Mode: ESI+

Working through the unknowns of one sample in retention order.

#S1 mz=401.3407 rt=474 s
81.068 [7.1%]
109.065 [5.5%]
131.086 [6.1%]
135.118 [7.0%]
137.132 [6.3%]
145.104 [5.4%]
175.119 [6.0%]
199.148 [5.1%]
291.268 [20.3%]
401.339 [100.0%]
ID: The ion is C27H45O2+.

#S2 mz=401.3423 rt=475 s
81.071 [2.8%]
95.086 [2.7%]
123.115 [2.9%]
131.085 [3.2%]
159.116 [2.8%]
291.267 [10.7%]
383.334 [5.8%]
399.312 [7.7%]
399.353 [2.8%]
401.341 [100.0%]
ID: The ion is C27H45O2+.

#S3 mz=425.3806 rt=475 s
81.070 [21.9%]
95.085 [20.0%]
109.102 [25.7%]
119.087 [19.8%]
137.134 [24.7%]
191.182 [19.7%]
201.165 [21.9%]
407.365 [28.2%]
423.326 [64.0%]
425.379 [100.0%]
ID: Fragments with one fitting formula: 109.102 C8H13+, 95.085 C7H11+, 81.070 C6H9+. Formula: undetermined. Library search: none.

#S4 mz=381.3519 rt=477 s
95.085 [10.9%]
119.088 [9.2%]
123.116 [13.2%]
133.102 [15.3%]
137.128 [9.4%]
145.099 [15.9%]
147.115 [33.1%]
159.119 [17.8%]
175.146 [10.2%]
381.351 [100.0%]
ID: Tentative composition C28H45+.

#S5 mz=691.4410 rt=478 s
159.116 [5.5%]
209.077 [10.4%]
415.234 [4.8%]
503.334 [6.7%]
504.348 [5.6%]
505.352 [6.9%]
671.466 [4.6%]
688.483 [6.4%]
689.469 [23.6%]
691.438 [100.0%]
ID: Fragments with one fitting formula: 159.116 C12H15+. Formula: undetermined. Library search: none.

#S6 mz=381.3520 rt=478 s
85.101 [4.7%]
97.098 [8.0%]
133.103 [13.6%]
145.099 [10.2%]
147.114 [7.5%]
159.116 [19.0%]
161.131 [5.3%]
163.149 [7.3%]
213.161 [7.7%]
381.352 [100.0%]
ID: Tentative composition C28H45+.

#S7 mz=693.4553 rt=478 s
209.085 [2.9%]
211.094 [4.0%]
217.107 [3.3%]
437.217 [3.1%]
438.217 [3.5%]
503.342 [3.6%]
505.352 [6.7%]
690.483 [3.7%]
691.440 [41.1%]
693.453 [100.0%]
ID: The ion is C37H66NaO10+. This scan alone may not settle the call.

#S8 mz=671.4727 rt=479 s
125.097 [21.7%] C8H13O+
171.101 [22.5%] C9H15O3+
227.128 [100.0%] C12H19O4+
397.222 [59.5%] C21H33O7+
415.232 [45.5%] C21H35O8+
483.368 [68.4%] C28H51O6+
484.371 [33.2%]
653.455 [24.5%]
669.470 [20.0%]
671.474 [24.1%] C37H67O10+ (precursor)
ID: Tentative composition C37H67O10+.

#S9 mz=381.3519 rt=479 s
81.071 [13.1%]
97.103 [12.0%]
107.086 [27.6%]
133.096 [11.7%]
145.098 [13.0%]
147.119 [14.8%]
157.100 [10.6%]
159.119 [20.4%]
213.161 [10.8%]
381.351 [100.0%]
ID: Tentative composition C28H45+.

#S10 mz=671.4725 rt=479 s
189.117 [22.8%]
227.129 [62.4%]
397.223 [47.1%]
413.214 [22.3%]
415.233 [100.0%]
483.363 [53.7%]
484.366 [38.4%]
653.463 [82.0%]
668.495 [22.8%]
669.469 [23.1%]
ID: The ion is C37H67O10+. This scan alone may not settle the call.

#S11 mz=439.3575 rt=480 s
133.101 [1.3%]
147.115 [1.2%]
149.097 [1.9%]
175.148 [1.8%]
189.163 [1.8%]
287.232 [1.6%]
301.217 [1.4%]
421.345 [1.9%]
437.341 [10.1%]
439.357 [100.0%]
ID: The ion is C30H47O2+.

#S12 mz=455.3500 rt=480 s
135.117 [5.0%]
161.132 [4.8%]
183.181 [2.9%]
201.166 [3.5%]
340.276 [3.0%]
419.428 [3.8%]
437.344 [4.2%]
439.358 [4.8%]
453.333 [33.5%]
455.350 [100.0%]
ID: The ion is C30H47O3+. This scan alone may not settle the call.

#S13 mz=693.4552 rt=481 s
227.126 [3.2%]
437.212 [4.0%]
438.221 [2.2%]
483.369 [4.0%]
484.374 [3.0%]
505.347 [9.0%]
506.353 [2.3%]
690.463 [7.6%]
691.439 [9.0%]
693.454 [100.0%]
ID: The ion is C37H66NaO10+. This scan alone may not settle the call.

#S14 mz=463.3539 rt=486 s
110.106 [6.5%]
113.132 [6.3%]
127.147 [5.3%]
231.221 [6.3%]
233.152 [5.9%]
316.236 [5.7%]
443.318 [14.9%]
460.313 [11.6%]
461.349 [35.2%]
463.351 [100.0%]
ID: Fragments with one fitting formula: 127.147 C9H19+, 113.132 C8H17+. Formula: undetermined. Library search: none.

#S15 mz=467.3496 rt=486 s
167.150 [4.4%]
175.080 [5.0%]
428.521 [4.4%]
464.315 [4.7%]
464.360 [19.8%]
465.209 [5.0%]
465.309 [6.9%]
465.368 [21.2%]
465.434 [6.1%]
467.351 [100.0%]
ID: The ion is C29H48NaO3+. This ion alone may not settle the call.

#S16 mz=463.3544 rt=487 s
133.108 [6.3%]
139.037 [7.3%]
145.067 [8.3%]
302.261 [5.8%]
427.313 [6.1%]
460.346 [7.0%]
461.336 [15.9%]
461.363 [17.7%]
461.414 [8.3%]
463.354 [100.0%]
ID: Formula: undetermined. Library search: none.

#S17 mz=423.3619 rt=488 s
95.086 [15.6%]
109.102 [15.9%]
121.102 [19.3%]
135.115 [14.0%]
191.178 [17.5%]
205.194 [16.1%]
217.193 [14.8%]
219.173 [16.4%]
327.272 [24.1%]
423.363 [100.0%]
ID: C30H47O+; most likely C30H46O as [M+H]+. No structure assigned.

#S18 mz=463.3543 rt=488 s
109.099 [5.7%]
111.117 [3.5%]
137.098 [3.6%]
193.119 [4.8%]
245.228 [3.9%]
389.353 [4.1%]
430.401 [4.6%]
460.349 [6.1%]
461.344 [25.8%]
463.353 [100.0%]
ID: Precursor loses C2H2O3 to 389.353. Fragments with one fitting formula: 111.117 C8H15+. Formula: undetermined. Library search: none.

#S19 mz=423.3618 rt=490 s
95.085 [7.4%] C7H11+
109.101 [12.6%] C8H13+
121.101 [14.0%] C9H13+
205.194 [11.1%] C15H25+
217.194 [14.7%] C16H25+
219.175 [22.6%] C15H23O+
327.268 [46.8%] C23H35O+
328.272 [12.0%]
339.270 [15.7%]
423.362 [100.0%] C30H47O+ (precursor)
ID: C30H47O+; most likely C30H46O as [M+H]+. No structure assigned. Estimated probability 0.85.

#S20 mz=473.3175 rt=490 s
249.068 [77.2%] C13H14O3P+
305.127 [38.9%]
361.192 [100.0%] C21H30O3P+
362.195 [26.9%]
415.356 [15.4%]
417.255 [38.6%] C25H38O3P+
418.257 [34.9%]
453.341 [15.4%]
471.364 [16.8%]
473.316 [85.9%] C29H46O3P+ (precursor)
ID: C29H46O3P+; most likely C29H45O3P as [M+H]+. No structure assigned. Class: Benzene and substituted derivatives. This scan alone may not settle the call. Estimated probability 0.88.
Candidates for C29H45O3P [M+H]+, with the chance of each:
  CC(C)(C)c1ccc(OP(C)(=O)Oc2ccc(C(C)(C)C)cc2C(C)(C)C)c(C(C)(C)C)c1: 0.22
  bis(2,4-ditert-butylphenyl) methyl phosphite, COP(Oc1ccc(C(C)(C)C)cc1C(C)(C)C)Oc1ccc(C(C)(C)C)cc1C(C)(C)C: 0.12
  Cc1cc(C(C)(C)C)c(OP(O)Oc2ccc(C(C)(C)C)cc2C(C)(C)C)c(C(C)(C)C)c1: 0.10
  not listed: 0.56

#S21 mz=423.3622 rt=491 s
95.086 [11.0%] C7H11+
109.103 [7.8%]
121.101 [15.9%] C9H13+
191.178 [8.7%]
217.195 [10.5%] C16H25+
219.175 [17.5%] C15H23O+
327.268 [49.1%] C23H35O+
328.273 [12.1%]
339.267 [18.1%] C24H35O+
423.362 [100.0%] C30H47O+ (precursor)
ID: C30H47O+; most likely C30H46O as [M+H]+. No structure assigned. Estimated probability 0.84.

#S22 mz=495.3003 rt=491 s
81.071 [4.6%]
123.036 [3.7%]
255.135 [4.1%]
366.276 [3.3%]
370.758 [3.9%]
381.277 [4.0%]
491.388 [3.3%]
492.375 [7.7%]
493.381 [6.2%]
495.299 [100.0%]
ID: The ion is C29H45NaO3P+. This ion alone may not settle the call.

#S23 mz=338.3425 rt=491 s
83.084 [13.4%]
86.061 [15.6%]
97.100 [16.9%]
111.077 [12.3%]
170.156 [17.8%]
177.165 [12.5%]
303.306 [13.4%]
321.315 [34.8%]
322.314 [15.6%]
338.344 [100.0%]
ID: Precursor loses NH3 to 321.315, H2O + NH3 to 303.306. Fragments with one fitting formula: 86.061 C4H8NO+. Formula: undetermined. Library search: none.

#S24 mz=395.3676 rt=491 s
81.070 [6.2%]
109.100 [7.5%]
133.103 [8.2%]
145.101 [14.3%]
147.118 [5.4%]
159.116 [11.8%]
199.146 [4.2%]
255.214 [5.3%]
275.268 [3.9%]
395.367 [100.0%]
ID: Tentative composition C29H47+. This scan alone may not settle the call.

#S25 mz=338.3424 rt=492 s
83.085 [5.1%] C6H11+
84.088 [4.4%]
95.085 [6.3%] C7H11+
114.090 [7.7%] C6H12NO+
121.102 [6.1%] C9H13+
149.132 [8.0%] C11H17+
303.305 [6.5%] C22H39+
321.310 [18.4%]
322.323 [4.8%]
338.342 [100.0%] C22H44NO+ (precursor)
ID: The ion is C22H44NO+. Estimated probability 0.97.

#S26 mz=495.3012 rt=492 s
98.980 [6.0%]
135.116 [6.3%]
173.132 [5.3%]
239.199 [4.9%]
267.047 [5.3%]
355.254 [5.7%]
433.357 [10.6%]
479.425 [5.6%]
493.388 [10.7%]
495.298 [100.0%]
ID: Tentative composition C29H45NaO3P+. This ion alone may not settle the call.

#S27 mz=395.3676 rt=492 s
81.070 [4.7%] C6H9+
85.102 [3.5%] C6H13+
109.100 [3.4%] C8H13+
133.101 [8.2%] C10H13+
145.101 [12.0%] C11H13+
147.117 [6.0%] C11H15+
159.116 [12.5%] C12H15+
173.133 [3.8%] C13H17+
241.193 [3.1%]
395.368 [100.0%] C29H47+ (precursor)
ID: Tentative composition C29H47+. Class: Steroids and steroid derivatives. Estimated probability 0.88.
Candidates, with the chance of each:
  Ikshusterol, CCC(CCC(C)C1CCC2C3C(O)C=C4CC(O)CCC4(C)C3CCC12C)C(C)C as [M+H-2H2O]+: 0.19
  Stigmast-4-ene-3,6-diol, CCC(CCC(C)C1CCC2C3CC(O)C4=CC(O)CCC4(C)C3CCC12C)C(C)C as [M+H-2H2O]+: 0.04
  CCC(CCC(C)C1CCC2C3C=CC4=CC=CCC4(C)C3CCC12C)C(C)C as [M+H]+: 0.04
  not listed: 0.73

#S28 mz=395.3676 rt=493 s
81.070 [6.0%] C6H9+
109.101 [3.8%] C8H13+
133.102 [8.1%] C10H13+
145.101 [10.2%] C11H13+
147.116 [5.5%] C11H15+
159.118 [13.6%]
161.133 [4.5%] C12H17+
173.132 [5.1%] C13H17+
275.274 [4.3%] C20H35+
395.367 [100.0%] C29H47+ (precursor)
ID: Tentative composition C29H47+. Class: Steroids and steroid derivatives. Estimated probability 0.88.
Candidates, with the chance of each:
  Ikshusterol, CCC(CCC(C)C1CCC2C3C(O)C=C4CC(O)CCC4(C)C3CCC12C)C(C)C as [M+H-2H2O]+: 0.19
  Stigmast-4-ene-3,6-diol, CCC(CCC(C)C1CCC2C3CC(O)C4=CC(O)CCC4(C)C3CCC12C)C(C)C as [M+H-2H2O]+: 0.04
  CCC(CCC(C)C1CCC2C3C=CC4=CC=CCC4(C)C3CCC12C)C(C)C as [M+H]+: 0.04
  not listed: 0.73

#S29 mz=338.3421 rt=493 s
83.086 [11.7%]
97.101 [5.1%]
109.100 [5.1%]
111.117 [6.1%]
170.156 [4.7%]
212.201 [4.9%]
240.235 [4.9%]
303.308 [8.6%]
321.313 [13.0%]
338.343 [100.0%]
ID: Probably FA 22:1 amide, C22H43NO, as [M+H]+.

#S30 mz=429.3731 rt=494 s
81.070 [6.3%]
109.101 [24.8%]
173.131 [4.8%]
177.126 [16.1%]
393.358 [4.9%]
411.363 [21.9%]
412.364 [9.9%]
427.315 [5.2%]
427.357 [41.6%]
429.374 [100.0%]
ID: The ion is C29H49O2+.

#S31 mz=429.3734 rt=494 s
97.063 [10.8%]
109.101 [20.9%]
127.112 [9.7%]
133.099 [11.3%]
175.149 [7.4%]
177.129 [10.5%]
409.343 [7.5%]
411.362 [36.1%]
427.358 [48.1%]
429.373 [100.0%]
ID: The ion is C29H49O2+.

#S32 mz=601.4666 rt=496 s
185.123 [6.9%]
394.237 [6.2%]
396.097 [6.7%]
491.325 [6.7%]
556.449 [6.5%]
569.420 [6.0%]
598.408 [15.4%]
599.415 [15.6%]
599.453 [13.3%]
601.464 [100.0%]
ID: Tentative composition C32H66NaO8+. This ion alone may not settle the call.

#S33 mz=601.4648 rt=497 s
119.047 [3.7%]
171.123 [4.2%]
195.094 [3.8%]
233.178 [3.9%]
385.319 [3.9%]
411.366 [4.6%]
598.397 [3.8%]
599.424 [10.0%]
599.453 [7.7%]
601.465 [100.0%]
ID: The ion is C32H66NaO8+. This ion alone may not settle the call.

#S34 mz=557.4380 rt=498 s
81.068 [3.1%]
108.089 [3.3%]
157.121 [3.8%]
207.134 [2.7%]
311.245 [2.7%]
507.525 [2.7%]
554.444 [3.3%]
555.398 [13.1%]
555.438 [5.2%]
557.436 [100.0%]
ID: Tentative composition C30H62NaO7+. This ion alone may not settle the call.
